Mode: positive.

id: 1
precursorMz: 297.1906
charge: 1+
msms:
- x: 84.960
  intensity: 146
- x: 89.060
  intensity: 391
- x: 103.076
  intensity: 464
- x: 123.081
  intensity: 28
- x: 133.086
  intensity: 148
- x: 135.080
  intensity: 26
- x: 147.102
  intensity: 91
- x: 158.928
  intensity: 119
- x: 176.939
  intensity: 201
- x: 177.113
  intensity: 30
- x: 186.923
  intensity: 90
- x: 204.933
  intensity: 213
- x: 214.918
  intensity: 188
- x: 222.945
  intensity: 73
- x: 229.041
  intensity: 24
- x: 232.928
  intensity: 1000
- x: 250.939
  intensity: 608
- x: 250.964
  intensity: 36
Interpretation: Likely formula C13H28O7 ([M+H]+, ion C13H29O7+). Some main peaks are unassigned, so the spectrum may be mixed. Observed at 218 s.

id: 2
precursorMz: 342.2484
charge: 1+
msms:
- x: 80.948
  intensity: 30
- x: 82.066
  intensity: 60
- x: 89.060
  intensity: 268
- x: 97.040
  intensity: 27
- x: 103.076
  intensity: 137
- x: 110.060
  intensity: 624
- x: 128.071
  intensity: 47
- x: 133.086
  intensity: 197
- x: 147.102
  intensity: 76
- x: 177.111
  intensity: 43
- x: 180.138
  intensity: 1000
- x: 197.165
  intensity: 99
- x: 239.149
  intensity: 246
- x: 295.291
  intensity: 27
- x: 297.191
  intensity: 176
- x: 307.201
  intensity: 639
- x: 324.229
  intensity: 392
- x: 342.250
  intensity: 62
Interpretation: Neutral losses: C2H7N to 297.191. Low-mass fragments fit 133.086 C6H13O3+, 110.060 C6H8NO+, 103.076 C5H11O2+, 89.060 C4H9O2+, 82.066 C5H8N+. Often a marker: 133.086 (polyethylene glycol unit), 89.060 (polyethylene glycol unit); isomers are possible. Formula: undetermined. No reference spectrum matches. Observed at 218 s.

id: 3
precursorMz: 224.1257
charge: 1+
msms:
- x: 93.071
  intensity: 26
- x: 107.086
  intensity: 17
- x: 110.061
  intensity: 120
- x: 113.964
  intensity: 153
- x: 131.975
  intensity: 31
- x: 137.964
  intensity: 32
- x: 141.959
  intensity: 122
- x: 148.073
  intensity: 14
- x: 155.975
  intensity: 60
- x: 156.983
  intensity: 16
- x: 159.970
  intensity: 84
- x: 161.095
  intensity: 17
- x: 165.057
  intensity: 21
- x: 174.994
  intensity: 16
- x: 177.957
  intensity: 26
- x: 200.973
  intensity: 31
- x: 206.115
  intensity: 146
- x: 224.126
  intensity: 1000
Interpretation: Reads as inorganic or metal-containing ion. Estimated probability 0.80. Observed at 225 s.

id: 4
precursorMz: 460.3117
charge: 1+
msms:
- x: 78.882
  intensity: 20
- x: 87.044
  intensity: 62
  ion: "C4H7O2+"
- x: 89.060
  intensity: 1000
  ion: "C4H9O2+"
- x: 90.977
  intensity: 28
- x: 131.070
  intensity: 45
  ion: "C6H11O3+"
- x: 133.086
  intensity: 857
  ion: "C6H13O3+"
- x: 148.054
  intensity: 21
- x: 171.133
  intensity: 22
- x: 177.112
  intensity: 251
  ion: "C8H17O4+"
- x: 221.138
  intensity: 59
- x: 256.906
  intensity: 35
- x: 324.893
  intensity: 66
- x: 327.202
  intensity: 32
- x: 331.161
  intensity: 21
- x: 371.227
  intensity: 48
  ion: "C16H35O9+ (loss of C4H11NO)"
- x: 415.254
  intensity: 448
  ion: "C18H39O10+ (loss of C2H7N)"
- x: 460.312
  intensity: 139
  ion: "precursor"
Interpretation: Tentatively PEG-10EO, CCOCCOCCOCCOCCOCCOCCOCCOCCOCCO (C20H42O10, [M+NH4]+). Class: Organooxygen compounds. Estimated probability 0.54. Observed at 228 s.
Possible structures for C20H42O10 [M+NH4]+ (probability): 54% PEG-10EO, CCOCCOCCOCCOCCOCCOCCOCCOCCOCCO; 46% not listed

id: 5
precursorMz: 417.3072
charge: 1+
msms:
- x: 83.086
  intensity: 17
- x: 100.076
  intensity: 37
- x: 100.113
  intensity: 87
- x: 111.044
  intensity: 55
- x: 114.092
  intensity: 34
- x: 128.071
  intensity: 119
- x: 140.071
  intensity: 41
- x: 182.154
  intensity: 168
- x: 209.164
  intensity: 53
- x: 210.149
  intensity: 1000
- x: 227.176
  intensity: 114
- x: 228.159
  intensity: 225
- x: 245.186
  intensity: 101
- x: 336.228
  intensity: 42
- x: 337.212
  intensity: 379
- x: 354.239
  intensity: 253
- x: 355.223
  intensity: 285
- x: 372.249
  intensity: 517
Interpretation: Neutral losses: C2H7N to 372.249. Low-mass fragments fit 128.071 C6H10NO2+, 111.044 C6H7O2+, 100.113 C6H14N+. Ranked ion formulas (unconfirmed): C20H41N4O5+, score 0.17. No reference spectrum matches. Observed at 234 s.

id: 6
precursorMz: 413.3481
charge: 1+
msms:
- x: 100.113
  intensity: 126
  ion: "C6H14N+"
- x: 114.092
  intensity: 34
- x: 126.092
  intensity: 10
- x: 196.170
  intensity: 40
  ion: "C12H22NO+"
- x: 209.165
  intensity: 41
  ion: "C12H21N2O+"
- x: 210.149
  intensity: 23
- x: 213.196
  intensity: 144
  ion: "C12H25N2O+"
- x: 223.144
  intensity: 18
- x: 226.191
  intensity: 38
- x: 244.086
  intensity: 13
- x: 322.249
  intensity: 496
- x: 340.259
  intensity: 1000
  ion: "C18H34N3O3+ (loss of C4H11N)"
Interpretation: Ion formula probably C22H45N4O3+. Estimated probability 0.53. Observed at 238 s.

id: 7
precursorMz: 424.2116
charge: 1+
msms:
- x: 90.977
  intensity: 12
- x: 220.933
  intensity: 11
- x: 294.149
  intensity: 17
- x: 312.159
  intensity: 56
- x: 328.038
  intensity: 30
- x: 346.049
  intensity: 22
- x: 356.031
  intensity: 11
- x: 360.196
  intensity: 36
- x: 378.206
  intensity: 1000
  ion: "C24H28NO3+ (loss of CH2O2)"
- x: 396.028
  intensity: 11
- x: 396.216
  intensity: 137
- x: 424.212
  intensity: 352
  ion: "precursor"
Interpretation: Ion formula probably C25H30NO5+. Estimated probability 0.63. Observed at 240 s.

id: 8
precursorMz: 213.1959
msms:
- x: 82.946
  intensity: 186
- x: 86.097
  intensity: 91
  ion: "C5H12N+"
- x: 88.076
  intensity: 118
  ion: "C4H10NO+"
- x: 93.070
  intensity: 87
  ion: "C7H9+"
- x: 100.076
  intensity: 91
  ion: "C5H10NO+"
- x: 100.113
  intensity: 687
  ion: "C6H14N+"
- x: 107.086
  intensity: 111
  ion: "C8H11+"
- x: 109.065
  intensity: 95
  ion: "C7H9O+"
- x: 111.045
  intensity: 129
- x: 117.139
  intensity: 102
  ion: "C6H17N2+ (loss of C6H8O)"
- x: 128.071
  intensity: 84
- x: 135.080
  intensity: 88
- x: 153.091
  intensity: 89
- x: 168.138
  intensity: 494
  ion: "C10H18NO+ (loss of C2H7N)"
- x: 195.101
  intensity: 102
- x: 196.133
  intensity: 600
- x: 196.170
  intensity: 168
  ion: "C12H22NO+ (loss of NH3)"
- x: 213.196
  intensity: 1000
  ion: "precursor"
Interpretation: Likely formula C12H24N2O ([M+H]+, ion C12H25N2O+). Estimated probability 0.74. Observed at 240 s.

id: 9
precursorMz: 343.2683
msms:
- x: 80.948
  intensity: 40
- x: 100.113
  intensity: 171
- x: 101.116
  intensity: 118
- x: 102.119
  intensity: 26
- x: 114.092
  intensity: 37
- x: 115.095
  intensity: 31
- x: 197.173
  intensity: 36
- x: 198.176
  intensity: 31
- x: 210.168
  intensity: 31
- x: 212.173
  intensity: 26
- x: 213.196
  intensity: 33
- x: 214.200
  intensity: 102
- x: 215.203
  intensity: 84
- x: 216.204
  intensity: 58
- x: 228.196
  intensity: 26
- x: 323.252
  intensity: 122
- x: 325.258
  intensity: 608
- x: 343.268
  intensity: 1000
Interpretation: Neutral losses: H2O to 325.258. Low-mass fragments fit 114.092 C6H12NO+, 100.113 C6H14N+. Formula: undetermined. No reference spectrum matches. Observed at 241 s.

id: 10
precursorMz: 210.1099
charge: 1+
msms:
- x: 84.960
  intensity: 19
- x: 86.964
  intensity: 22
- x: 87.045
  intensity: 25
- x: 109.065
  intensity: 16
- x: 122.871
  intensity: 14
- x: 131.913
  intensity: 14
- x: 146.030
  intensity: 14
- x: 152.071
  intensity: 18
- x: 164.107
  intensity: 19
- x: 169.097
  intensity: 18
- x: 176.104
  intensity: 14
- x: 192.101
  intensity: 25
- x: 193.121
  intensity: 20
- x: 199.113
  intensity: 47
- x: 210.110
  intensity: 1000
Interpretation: Composition C9H17NNaO3+; not identified further. This ion alone may not settle the call. Observed at 245 s.

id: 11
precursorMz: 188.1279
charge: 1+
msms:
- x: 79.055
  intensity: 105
  ion: "C6H7+"
- x: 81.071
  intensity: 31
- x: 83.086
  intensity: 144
  ion: "C6H11+"
- x: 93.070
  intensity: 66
  ion: "C7H9+ (loss of C2H9NO3)"
- x: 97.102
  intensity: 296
  ion: "C7H13+ (loss of C2H5NO3)"
- x: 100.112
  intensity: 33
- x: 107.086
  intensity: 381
  ion: "C8H11+ (loss of CH7NO3)"
- x: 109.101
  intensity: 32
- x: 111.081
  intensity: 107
  ion: "C7H11O+ (loss of C2H7NO2)"
- x: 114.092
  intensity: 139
  ion: "C6H12NO+ (loss of C3H6O2)"
- x: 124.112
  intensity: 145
  ion: "C8H14N+ (loss of CH2O2 + H2O)"
- x: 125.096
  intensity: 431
  ion: "C8H13O+ (loss of CH5NO2)"
- x: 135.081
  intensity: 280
  ion: "C9H11O+ (loss of 2 H2O + NH3)"
- x: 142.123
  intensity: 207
  ion: "C8H16NO+ (loss of CH2O2)"
- x: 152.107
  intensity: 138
  ion: "C9H14NO+ (loss of 2 H2O)"
- x: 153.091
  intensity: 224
  ion: "C9H13O2+ (loss of H2O + NH3)"
- x: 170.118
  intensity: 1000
  ion: "C9H16NO2+ (loss of H2O)"
- x: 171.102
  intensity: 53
  ion: "C9H15O3+ (loss of NH3)"
Interpretation: Tentatively 9-amino-9-oxononanoic acid, NC(=O)CCCCCCCC(=O)O (C9H17NO3, [M+H]+). Estimated probability 0.53. Observed at 246 s.
Possible structures for C9H17NO3 [M+H]+ (probability): 53% 9-amino-9-oxononanoic acid, NC(=O)CCCCCCCC(=O)O; 7% 8-amino-7-oxononanoic acid, CC(N)C(=O)CCCCCC(=O)O; 5% 8-amino-2-methyl-8-oxooctanoic acid, CC(CCCCCC(N)=O)C(=O)O; 35% not listed

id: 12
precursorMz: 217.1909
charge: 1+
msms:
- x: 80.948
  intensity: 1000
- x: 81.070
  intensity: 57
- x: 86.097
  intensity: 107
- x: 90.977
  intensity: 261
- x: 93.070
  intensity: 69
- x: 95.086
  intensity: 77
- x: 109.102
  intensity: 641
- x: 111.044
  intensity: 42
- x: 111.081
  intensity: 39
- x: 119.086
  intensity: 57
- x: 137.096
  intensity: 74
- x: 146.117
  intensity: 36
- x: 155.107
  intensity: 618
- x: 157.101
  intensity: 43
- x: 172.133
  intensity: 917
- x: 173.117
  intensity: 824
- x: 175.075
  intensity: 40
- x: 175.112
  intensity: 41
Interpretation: The ion at 109.102 would be the monomer if this is a proton-bound dimer. Neutral losses: C2H7N to 172.133. Low-mass fragments fit 86.097 C5H12N+. Formula: undetermined. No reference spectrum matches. Observed at 247 s.

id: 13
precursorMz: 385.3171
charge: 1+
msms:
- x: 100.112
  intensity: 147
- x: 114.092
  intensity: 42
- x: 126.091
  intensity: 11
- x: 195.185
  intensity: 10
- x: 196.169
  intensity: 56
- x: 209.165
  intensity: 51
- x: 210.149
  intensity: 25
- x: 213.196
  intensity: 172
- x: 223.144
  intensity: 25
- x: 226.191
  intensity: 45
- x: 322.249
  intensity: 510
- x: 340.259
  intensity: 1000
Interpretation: Neutral losses: C2H7N to 340.259. Ranked ion formulas (unconfirmed): C20H41N4O3+, score 0.74. If right, neutral C20H40N4O3, [M+H]+. If C20H41N4O3+: fragments: 340.259 C18H34N3O3+, 322.249 C18H32N3O2+, 226.191 C12H24N3O+, 213.196 C12H25N2O+, 209.165 C12H21N2O+, 196.169 C12H22NO+, 114.092 C6H12NO+, 100.112 C6H14N+. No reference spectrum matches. Observed at 249 s.

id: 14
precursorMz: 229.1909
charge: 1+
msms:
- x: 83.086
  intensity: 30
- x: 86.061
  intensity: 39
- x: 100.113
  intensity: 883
  ion: "C6H14N+"
- x: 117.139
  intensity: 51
  ion: "C6H17N2+"
- x: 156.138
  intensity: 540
  ion: "C9H18NO+ (loss of C3H7NO)"
- x: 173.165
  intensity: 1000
  ion: "C9H21N2O+ (loss of C3H4O)"
- x: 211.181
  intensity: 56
  ion: "C12H23N2O+ (loss of H2O)"
- x: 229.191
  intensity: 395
  ion: "precursor"
Interpretation: Likely N-[6-(propanoylamino)hexyl]propanamide, CCC(=O)NCCCCCCNC(=O)CC (C12H24N2O2, [M+H]+). Estimated probability 0.74. Observed at 251 s.
Possible structures for C12H24N2O2 [M+H]+ (probability): 74% N-[6-(propanoylamino)hexyl]propanamide, CCC(=O)NCCCCCCNC(=O)CC; 26% not listed

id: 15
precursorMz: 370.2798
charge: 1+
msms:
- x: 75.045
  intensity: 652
  ion: "C3H7O2+"
- x: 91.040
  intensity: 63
  ion: "C3H7O3+"
- x: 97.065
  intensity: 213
  ion: "C6H9O+"
- x: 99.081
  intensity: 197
  ion: "C6H11O+"
- x: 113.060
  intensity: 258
  ion: "C6H9O2+"
- x: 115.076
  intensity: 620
  ion: "C6H11O2+"
- x: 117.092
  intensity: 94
  ion: "C6H13O2+"
- x: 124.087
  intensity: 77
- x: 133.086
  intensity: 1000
  ion: "C6H13O3+"
- x: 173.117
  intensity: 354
  ion: "C9H17O3+"
- x: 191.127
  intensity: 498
  ion: "C9H19O4+"
- x: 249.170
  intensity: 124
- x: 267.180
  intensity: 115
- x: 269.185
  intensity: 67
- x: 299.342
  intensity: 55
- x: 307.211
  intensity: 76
  ion: "C15H31O6+ (loss of C2H9NO)"
- x: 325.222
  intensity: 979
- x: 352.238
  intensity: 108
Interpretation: Likely formula C17H36O7 ([M+NH4]+, ion C17H40NO7+). Estimated probability 0.78. Observed at 257 s.

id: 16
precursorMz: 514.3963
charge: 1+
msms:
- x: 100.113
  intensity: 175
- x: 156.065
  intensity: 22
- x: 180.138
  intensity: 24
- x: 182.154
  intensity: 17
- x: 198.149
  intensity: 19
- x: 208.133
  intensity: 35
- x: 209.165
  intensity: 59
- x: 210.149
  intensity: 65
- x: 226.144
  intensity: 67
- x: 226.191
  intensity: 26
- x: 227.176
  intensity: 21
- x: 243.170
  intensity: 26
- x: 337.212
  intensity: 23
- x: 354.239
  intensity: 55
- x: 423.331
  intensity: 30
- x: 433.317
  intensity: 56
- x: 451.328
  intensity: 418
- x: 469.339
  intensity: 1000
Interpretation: Neutral losses: C2H7N to 469.339. Low-mass fragments fit 100.113 C6H14N+. Formula: undetermined. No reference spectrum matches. Observed at 262 s.

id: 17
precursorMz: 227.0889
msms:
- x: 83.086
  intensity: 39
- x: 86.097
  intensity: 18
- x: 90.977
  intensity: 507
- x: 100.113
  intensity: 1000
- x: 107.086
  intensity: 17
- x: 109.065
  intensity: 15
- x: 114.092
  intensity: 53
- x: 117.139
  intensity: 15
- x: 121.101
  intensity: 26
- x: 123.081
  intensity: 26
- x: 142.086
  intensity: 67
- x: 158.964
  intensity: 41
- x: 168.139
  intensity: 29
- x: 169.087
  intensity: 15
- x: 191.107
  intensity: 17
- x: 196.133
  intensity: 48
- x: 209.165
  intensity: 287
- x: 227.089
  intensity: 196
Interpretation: Formula: undetermined. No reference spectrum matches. Observed at 263 s.

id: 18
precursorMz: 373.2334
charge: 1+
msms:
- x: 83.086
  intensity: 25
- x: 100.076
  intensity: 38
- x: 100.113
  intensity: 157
  ion: "C6H14N+"
- x: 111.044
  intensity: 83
  ion: "C6H7O2+"
- x: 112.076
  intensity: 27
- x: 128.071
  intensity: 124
  ion: "C6H10NO2+"
- x: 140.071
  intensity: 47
  ion: "C7H10NO2+"
- x: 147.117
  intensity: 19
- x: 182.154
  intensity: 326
  ion: "C11H20NO+"
- x: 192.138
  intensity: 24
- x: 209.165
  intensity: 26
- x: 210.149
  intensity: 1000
  ion: "C12H20NO2+"
- x: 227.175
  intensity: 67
  ion: "C12H23N2O2+"
- x: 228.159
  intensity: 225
  ion: "C12H22NO3+"
- x: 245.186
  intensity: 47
  ion: "C12H25N2O3+"
- x: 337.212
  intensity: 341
  ion: "C18H29N2O4+ (loss of 2 H2O)"
- x: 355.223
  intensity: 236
  ion: "C18H31N2O5+ (loss of H2O)"
- x: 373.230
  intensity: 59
  ion: "precursor"
Interpretation: Tentatively O=C(O)CCCCC(=O)NCCCCCCNC(=O)CCCCC(=O)O or a related isomer (C18H32N2O6, [M+H]+). Estimated probability 0.51. Observed at 267 s.
Possible structures for C18H32N2O6 [M+H]+ (probability): 25% O=C(O)CCCCC(=O)NCCCCCCNC(=O)CCCCC(=O)O; 75% not listed

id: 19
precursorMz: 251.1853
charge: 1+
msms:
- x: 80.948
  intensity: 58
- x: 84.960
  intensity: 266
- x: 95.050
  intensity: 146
  ion: "C6H7O+"
- x: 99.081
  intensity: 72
  ion: "C6H11O+"
- x: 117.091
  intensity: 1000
  ion: "C6H13O2+"
- x: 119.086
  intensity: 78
  ion: "C9H11+"
- x: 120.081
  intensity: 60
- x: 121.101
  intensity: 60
  ion: "C9H13+"
- x: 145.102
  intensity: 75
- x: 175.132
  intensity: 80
  ion: "C9H19O3+ (loss of C3H8O2)"
- x: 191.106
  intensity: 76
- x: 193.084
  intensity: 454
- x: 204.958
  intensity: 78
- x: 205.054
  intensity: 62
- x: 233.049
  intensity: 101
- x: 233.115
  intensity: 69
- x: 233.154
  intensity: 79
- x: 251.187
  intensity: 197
  ion: "precursor"
Interpretation: Ion formula probably C12H27O5+. The call may need more than this one scan. Estimated probability 0.71. Observed at 272 s.
Possible structures for C12H26O5 [M+H]+ (probability): 8% Tetrapropylene glycol, CC(O)COC(C)COC(C)COC(C)CO; 4% 3-[3-[3-(3-hydroxypropoxy)propoxy]propoxy]propan-1-ol, OCCCOCCCOCCCOCCCO; 3% CC(O)COC(C)COCC(C)OCC(C)O; 85% not listed

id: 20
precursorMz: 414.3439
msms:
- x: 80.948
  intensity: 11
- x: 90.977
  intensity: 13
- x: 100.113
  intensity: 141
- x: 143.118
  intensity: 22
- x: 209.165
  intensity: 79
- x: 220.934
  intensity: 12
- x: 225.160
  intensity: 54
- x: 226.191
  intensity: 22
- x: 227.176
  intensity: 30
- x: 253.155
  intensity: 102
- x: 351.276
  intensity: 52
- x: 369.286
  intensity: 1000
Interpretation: Neutral losses: C2H7N to 369.286. Low-mass fragments fit 100.113 C6H14N+. Formula: undetermined. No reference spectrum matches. Observed at 276 s.

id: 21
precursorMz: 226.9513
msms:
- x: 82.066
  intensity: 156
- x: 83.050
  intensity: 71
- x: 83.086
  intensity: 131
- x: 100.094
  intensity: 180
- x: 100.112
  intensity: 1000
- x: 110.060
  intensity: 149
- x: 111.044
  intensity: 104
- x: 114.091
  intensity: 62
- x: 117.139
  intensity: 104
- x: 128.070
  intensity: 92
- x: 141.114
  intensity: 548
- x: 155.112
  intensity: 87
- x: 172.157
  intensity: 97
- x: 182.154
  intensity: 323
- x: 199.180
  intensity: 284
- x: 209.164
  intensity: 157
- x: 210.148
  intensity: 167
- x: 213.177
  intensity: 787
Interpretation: Formula: undetermined. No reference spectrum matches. Observed at 277 s.

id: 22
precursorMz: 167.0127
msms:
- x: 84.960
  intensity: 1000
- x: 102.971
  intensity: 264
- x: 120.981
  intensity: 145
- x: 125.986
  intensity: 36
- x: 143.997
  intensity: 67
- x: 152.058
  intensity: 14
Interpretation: Reads as inorganic or metal-containing ion. Estimated probability 0.80. Observed at 278 s.

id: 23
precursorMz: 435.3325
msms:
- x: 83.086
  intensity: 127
  ion: "C6H11+"
- x: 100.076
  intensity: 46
  ion: "C5H10NO+"
- x: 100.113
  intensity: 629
  ion: "C6H14N+"
- x: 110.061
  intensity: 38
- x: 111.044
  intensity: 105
  ion: "C6H7O2+"
- x: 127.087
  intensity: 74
  ion: "C6H11N2O+"
- x: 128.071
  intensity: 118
  ion: "C6H10NO2+"
- x: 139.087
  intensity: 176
  ion: "C7H11N2O+"
- x: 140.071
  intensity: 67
  ion: "C7H10NO2+"
- x: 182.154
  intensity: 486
  ion: "C11H20NO+"
- x: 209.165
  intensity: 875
  ion: "C12H21N2O+"
- x: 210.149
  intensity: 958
  ion: "C12H20NO2+"
- x: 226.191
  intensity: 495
  ion: "C12H24N3O+"
- x: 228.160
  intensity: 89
  ion: "C12H22NO3+"
- x: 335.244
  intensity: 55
  ion: "C18H31N4O2+"
- x: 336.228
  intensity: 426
  ion: "C18H30N3O3+ (loss of C6H13N)"
- x: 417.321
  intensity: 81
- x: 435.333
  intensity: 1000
  ion: "precursor"
Interpretation: Likely formula C24H42N4O3 ([M+H]+, ion C24H43N4O3+). Estimated probability 0.74. Observed at 278 s.

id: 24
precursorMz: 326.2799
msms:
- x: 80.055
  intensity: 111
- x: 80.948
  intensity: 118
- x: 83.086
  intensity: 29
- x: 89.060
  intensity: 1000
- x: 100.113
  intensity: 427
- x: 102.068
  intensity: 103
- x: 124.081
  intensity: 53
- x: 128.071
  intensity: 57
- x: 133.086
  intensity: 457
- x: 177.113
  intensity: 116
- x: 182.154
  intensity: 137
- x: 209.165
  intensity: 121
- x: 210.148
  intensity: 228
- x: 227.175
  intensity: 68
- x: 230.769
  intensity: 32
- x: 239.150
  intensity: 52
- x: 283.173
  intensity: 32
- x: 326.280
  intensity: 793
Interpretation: Low-mass fragments fit 128.071 C6H10NO2+, 100.113 C6H14N+, 89.060 C4H9O2+. Often a marker: 89.060 (polyethylene glycol unit); isomers are possible. Formula: undetermined. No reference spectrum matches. Observed at 281 s.

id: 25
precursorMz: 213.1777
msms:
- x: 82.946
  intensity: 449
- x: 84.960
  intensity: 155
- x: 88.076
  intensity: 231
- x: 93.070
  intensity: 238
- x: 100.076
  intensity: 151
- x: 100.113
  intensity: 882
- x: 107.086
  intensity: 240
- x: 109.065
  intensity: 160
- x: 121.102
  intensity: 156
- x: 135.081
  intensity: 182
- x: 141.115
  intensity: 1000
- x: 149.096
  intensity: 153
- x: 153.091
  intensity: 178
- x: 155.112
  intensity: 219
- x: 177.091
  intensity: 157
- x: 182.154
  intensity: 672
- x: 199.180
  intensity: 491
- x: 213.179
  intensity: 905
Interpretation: Formula: undetermined. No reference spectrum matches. Observed at 286 s.

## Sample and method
Source given for the study: environmental samples
Mass spectrometer: Q Exactive
Preparation in this study: XAD resin in situ extraction of marine sediment; methanol elution; LC-MS/MS on Q Exactive.
Material: marine sediment
Extract: XAD resin in situ extraction
Dataset: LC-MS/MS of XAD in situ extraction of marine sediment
